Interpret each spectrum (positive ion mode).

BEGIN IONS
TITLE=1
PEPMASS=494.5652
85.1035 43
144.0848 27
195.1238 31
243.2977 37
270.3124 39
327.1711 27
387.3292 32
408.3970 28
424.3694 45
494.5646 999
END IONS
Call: Tentative composition C34H72N+. This scan alone may not settle the call. Observed at 541 s.

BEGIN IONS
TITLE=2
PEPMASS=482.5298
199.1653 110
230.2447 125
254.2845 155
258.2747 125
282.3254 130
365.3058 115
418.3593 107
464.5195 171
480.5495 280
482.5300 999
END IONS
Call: The ion is C32H68NO+. This scan alone may not settle the call. Observed at 523 s.

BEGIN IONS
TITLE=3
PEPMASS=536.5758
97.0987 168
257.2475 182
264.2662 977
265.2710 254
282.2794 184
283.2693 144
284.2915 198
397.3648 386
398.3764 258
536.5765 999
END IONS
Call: Tentative composition C36H74NO+. Some main peaks are unassigned, so the spectrum may be mixed. Observed at 542 s.

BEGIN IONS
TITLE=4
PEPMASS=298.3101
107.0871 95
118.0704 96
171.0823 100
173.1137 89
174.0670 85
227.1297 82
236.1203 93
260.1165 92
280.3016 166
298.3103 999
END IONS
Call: The ion is C19H40NO+. Observed at 616 s.

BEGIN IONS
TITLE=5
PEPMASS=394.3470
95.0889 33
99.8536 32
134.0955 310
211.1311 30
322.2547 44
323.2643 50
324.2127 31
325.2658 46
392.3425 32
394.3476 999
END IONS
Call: [M+H]+ of C28H43N, probably DODPA, CC(C)(C)CC(C)(C)c1ccc(Nc2ccc(C(C)(C)CC(C)(C)C)cc2)cc1. Likely class: Benzene and substituted derivatives. Observed at 647 s.
Peak assignments: 134.0955 = C9H12N+ | 322.2547 = C23H32N+ (*C(C)(C)c1ccc(Nc2ccc(C(C)(C)CC(C)(C)C)cc2)cc1) | 394.3476 = precursor
Candidates for C28H43N [M+H]+, with the chance of each: DODPA, CC(C)(C)CC(C)(C)c1ccc(Nc2ccc(C(C)(C)CC(C)(C)C)cc2)cc1: 80% | none of these: 20%

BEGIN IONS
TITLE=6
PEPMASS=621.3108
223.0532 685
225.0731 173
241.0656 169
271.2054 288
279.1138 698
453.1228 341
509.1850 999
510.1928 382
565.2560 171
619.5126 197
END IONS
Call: Likely formula C33H50O7P2 ([M+H]+, ion C33H51O7P2+). This scan alone may not settle the call. Observed at 582 s.
Peak assignments: 271.2054 = C19H27O+ | 279.1138 = C15H20O3P+ | 453.1228 = C21H27O7P2+ | 509.1850 = C25H35O7P2+ | 510.1928 = C25H36O7P2+•
Candidates for C33H50O7P2 [M+H]+, with the chance of each: CC(C)(C)c1ccc(OP2OCC3(CO2)COP(=O)(Oc2ccc(C(C)(C)C)cc2C(C)(C)C)OC3)c(C(C)(C)C)c1: 12% | none of these: 88%

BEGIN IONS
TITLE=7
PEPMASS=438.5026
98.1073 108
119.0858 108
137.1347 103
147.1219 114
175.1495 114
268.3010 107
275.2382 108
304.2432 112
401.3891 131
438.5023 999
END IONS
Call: Tentative composition C30H64N+. This scan alone may not settle the call. Observed at 649 s.

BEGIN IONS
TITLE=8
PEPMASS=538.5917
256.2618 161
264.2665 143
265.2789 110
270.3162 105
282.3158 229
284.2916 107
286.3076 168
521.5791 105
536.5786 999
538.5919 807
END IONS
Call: Tentative composition C36H76NO+. Observed at 624 s.

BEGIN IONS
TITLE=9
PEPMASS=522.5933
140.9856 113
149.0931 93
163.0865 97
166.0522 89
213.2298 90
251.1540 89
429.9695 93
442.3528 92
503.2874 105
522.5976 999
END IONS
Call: Tentative composition C36H76N+. This scan alone may not settle the call. Observed at 539 s.

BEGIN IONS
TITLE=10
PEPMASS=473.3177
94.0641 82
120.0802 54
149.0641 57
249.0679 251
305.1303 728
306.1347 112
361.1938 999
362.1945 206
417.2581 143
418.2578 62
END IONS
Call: Likely formula C29H45O3P ([M+H]+, ion C29H46O3P+). Likely class: Benzene and substituted derivatives. This scan alone may not settle the call. Observed at 595 s.
Peak assignments: 305.1303 = C17H22O3P+ | 361.1938 = C21H30O3P+
Candidates for C29H45O3P [M+H]+, with the chance of each: CC(C)(C)c1ccc(OP(C)(=O)Oc2ccc(C(C)(C)C)cc2C(C)(C)C)c(C(C)(C)C)c1: 22% | bis(2,4-ditert-butylphenyl) methyl phosphite, COP(Oc1ccc(C(C)(C)C)cc1C(C)(C)C)Oc1ccc(C(C)(C)C)cc1C(C)(C)C: 12% | Cc1cc(C(C)(C)C)c(OP(O)Oc2ccc(C(C)(C)C)cc2C(C)(C)C)c(C(C)(C)C)c1: 10% | none of these: 56%

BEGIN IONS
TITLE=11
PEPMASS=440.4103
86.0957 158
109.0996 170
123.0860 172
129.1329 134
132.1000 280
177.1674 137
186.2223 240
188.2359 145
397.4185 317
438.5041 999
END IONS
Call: Tentative composition C27H54NO3+. Some main peaks are unassigned, so the spectrum may be mixed. Observed at 640 s.

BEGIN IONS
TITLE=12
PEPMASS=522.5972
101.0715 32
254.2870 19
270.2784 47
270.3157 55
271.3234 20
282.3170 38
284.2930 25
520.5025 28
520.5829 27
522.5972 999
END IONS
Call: The ion is C36H76N+. Observed at 664 s.

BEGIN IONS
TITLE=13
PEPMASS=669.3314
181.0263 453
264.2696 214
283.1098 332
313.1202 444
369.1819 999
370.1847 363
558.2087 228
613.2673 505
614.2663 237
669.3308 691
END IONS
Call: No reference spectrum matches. Formula: undetermined. Neutral losses: C4H8 to 613.2673. Observed at 523 s.

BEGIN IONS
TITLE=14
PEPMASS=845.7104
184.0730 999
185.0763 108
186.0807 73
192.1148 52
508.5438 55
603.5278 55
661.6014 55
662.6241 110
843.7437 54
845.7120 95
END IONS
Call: Tentative composition C48H98N2O7P+. Likely class: Glycerophospholipids. Observed at 559 s.
Peak assignments: 508.5438 = C34H70NO+ | 845.7120 = precursor

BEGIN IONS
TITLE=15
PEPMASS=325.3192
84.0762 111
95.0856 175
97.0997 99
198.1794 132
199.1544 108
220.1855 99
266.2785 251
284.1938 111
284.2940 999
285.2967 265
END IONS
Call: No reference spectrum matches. Formula: undetermined. By mass alone: 95.0856 C7H11+. Observed at 611 s.

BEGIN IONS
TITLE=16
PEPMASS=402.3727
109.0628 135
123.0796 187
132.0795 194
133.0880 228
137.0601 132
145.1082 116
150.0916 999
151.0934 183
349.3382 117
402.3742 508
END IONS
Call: Tentative composition C27H48NO+. This scan alone may not settle the call. Observed at 662 s.
Peak assignments: 123.0796 = C8H11O+ | 150.0916 = C9H12NO+ | 402.3742 = precursor

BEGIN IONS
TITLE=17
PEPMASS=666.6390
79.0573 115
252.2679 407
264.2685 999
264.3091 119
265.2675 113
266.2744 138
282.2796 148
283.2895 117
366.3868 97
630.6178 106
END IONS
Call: Likely the lipid Cer 42:1;O3 (C42H83NO4, [M+H]+). Observed at 621 s.
Peak assignments: 252.2679 = C17H34N+ | 264.2685 = C18H34N+ | 282.2796 = C18H36NO+ | 630.6178 = C42H80NO2+

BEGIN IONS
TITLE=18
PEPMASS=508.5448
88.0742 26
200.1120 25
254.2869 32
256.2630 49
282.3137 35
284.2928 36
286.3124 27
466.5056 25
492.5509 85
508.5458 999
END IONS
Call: Tentative composition C34H70NO+. Observed at 583 s.

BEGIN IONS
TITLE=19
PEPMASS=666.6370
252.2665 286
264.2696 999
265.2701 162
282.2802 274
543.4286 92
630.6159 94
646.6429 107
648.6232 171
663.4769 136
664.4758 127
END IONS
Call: Likely the lipid Cer 42:1;O3 (C42H83NO4, [M+H]+). Observed at 660 s.
Peak assignments: 264.2696 = C18H34N+ | 282.2802 = C18H36NO+ | 630.6159 = C42H80NO2+

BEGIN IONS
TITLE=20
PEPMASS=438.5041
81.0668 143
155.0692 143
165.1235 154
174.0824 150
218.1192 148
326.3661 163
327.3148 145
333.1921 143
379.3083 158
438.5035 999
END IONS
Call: Tentative composition C30H64N+. This scan alone may not settle the call. Some main peaks are unassigned, so the spectrum may be mixed. Observed at 538 s.

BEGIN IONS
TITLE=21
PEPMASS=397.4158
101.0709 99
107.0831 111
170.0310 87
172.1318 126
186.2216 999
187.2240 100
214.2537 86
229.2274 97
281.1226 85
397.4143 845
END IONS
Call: Tentative composition C25H53N2O+. Observed at 635 s.
Peak assignments: 101.0709 = C4H9N2O+ | 186.2216 = C12H28N+ | 214.2537 = C14H32N+ | 229.2274 = C13H29N2O+ | 397.4143 = precursor
Candidates for C25H52N2O [M+H]+, with the chance of each: 1,3-didodecylurea, CCCCCCCCCCCCNC(=O)NCCCCCCCCCCCC: 13% | none of these: 87%

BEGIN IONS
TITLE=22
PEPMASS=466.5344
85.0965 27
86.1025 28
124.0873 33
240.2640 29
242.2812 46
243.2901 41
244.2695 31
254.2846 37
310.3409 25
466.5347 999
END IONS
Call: Tentative composition C32H68N+. Observed at 672 s.

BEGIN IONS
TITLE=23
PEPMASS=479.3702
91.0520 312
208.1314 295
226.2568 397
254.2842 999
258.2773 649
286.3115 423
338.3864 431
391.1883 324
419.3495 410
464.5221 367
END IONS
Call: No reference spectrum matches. Formula: undetermined. Neutral losses: C2H4O2 to 419.3495. Observed at 560 s.

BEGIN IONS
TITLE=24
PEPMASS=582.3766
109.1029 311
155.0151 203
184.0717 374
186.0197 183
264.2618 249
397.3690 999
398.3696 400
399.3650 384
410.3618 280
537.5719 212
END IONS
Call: Tentative composition C28H57NO9P+. Observed at 534 s.

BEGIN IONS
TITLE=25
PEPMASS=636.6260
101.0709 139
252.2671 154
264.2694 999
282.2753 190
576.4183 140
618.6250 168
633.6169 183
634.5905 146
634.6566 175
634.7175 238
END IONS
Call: A weak lead: Cer 41:1;O2, C41H81NO3, [M+H]+. Observed at 659 s.

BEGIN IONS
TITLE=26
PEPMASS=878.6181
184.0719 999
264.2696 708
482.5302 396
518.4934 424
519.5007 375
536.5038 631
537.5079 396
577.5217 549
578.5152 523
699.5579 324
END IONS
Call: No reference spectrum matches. Formula: undetermined. Observed at 619 s.

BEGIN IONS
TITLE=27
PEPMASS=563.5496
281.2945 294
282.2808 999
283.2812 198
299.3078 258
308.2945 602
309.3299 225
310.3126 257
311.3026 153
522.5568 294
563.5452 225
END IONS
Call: The ion is C36H71N2O2+. This scan alone may not settle the call. Observed at 655 s.

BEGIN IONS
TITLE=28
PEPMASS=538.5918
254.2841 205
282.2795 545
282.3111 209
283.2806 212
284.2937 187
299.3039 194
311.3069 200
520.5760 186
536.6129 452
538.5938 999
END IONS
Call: Tentative composition C36H76NO+. Observed at 663 s.

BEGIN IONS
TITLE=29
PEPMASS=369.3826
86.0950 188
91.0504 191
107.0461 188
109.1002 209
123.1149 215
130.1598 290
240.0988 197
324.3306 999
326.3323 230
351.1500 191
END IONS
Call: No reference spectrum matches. Formula: undetermined. By mass alone: 130.1598 C8H20N+. Observed at 608 s.

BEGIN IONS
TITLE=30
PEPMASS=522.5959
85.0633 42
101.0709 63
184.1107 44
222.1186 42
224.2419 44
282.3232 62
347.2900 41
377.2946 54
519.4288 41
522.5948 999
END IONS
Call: The ion is C36H76N+. This scan alone may not settle the call. Observed at 586 s.

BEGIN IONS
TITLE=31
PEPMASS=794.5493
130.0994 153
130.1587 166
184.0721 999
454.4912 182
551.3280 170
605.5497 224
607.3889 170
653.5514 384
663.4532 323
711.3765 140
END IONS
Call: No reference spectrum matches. Formula: undetermined. By mass alone: 130.1587 C8H20N+. Observed at 633 s.

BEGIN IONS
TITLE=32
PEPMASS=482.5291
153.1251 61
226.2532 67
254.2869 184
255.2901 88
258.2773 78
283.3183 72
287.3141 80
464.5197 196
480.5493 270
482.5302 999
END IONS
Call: The ion is C32H68NO+. This scan alone may not settle the call. Observed at 553 s.

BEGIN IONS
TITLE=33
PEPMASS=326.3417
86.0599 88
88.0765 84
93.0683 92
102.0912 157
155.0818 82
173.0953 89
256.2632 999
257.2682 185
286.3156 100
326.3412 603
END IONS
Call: Tentatively amylamine-C16:0, CCCCCCCCCCCCCCCC(=O)NCCCCC or a related isomer (C21H43NO, [M+H]+). Observed at 580 s.
Peak assignments: 86.0599 = C4H8NO+ | 88.0765 = C4H10NO+ | 102.0912 = C5H12NO+ | 256.2632 = C16H34NO+ | 326.3412 = precursor
Candidates for C21H43NO [M+H]+, with the chance of each: amylamine-C16:0, CCCCCCCCCCCCCCCC(=O)NCCCCC: 10% | none of these: 90%

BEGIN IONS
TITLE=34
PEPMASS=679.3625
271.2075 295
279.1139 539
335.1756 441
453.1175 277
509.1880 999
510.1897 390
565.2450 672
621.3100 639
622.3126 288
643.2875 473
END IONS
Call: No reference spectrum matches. Formula: undetermined. Observed at 584 s.

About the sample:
Source given for the study: Pseudomonas aeruginosa group
Mass spectrometer: maXis
This injection: material: sputum culture in artificial CF medium; setting: pH 8.5
Dataset: WinCF pH Experiments
